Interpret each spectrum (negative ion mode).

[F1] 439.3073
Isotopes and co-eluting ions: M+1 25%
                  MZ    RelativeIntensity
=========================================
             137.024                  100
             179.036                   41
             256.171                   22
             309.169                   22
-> Ion formula probably C25H43O6-. A better scan would help confirm this. Confidence 0.70. tR 507 s.

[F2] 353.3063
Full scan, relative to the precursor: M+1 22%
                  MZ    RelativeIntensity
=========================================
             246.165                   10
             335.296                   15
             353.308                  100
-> Mass differences fit H2O to 335.296. Ion formula C22H41O3-; adduct and structure open. A better scan would help confirm this. Confidence 0.97. tR 510 s.
Chance of each structure for C22H42O3 [M-H]-: 0.25 11-oxodocosanoic acid, CCCCCCCCCCCC(=O)CCCCCCCCCC(=O)O | 0.10 13-oxodocosanoic acid, CCCCCCCCCC(=O)CCCCCCCCCCCC(=O)O | 0.03 12-oxodocosanoic acid, CCCCCCCCCCC(=O)CCCCCCCCCCC(=O)O | 0.62 other

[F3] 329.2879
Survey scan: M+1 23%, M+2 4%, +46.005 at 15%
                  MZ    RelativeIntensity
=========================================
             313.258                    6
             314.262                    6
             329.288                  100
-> Ion formula probably C20H41OS-. A better scan would help confirm this. Confidence 0.78. tR 511 s.

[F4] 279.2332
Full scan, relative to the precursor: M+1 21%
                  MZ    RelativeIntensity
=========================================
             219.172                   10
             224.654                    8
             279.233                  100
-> Ion formula C18H31O2-; adduct and structure open. A better scan would help confirm this. tR 514 s.

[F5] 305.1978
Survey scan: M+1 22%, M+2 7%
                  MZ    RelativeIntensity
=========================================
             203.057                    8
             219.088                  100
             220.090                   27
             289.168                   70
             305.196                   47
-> Ion formula probably C15H29O6-. A better scan would help confirm this. Confidence 0.79. tR 524 s.

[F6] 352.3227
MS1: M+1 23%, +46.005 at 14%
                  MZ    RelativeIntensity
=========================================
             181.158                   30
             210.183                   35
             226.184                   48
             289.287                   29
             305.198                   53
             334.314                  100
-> Ion formula C22H42NO2-; adduct and structure open. A better scan would help confirm this. tR 527 s.

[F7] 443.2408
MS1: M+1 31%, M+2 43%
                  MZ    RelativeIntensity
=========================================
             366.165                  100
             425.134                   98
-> Ion formula probably C20H40ClO8-. This ion alone may not settle the call. Much of the strong signal is not assigned to this ion. tR 527 s.

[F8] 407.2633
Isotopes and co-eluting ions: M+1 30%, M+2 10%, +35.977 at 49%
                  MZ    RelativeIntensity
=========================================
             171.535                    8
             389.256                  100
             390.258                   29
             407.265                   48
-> Ion formula probably C20H39O8-. A better scan would help confirm this. Confidence 0.82. tR 528 s.

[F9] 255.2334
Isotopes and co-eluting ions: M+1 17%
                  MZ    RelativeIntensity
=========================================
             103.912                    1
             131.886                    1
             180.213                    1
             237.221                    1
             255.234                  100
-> Ion formula probably C16H31O2-. A better scan would help confirm this. tR 534 s.

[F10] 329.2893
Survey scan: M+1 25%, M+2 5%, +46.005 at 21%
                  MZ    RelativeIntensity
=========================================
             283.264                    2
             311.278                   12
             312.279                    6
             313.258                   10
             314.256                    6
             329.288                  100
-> Mass differences fit H2O to 311.278. Ion formula probably C20H41OS-. A better scan would help confirm this. Confidence 0.79. tR 534 s.

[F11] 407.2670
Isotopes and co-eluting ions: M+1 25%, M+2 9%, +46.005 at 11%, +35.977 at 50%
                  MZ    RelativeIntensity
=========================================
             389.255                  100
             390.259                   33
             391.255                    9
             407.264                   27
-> Mass differences fit H2O to 389.255. Ion formula probably C20H39O8-. A better scan would help confirm this. Confidence 0.79. tR 534 s.

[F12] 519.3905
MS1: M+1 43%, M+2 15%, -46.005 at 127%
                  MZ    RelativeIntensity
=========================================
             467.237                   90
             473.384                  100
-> Mass differences fit CH2O2 to 473.384. Ion formula probably C28H55O8-. Confidence 0.67. tR 538 s.

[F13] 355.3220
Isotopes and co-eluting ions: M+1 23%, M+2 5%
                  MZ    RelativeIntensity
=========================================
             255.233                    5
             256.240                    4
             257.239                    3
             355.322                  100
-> C22H43O3-; most likely C22H44O3 as [M-H]-. No structure assigned. tR 541 s.

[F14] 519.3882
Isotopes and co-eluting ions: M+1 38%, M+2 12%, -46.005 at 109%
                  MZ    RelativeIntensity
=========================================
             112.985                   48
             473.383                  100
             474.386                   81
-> Mass differences fit CH2O2 to 473.383. Ion formula C28H55O8-; adduct and structure open. A better scan would help confirm this. Much of the strong signal is not assigned to this ion. tR 543 s.

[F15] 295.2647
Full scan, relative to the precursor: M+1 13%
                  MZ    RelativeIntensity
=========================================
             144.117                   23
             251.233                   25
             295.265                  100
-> Ion formula probably C19H35O2-. A better scan would help confirm this. tR 543 s.

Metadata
Species: Asparagopsis taxiformis
Instrument: Bruker timsTOF
Study design: Seasonal survey of the red alga Asparagopsis taxiformis at Mediterranean sites, linking metabolite profiles to season and seawater temperature. Extracts of gametophytes were separated into crude and vacuum liquid chromatography fractions and profiled by LC-MS/MS.
This injection: time: Summer; material: gametophyte thalli; sampling year: 2023; fractiontype: I'
Title: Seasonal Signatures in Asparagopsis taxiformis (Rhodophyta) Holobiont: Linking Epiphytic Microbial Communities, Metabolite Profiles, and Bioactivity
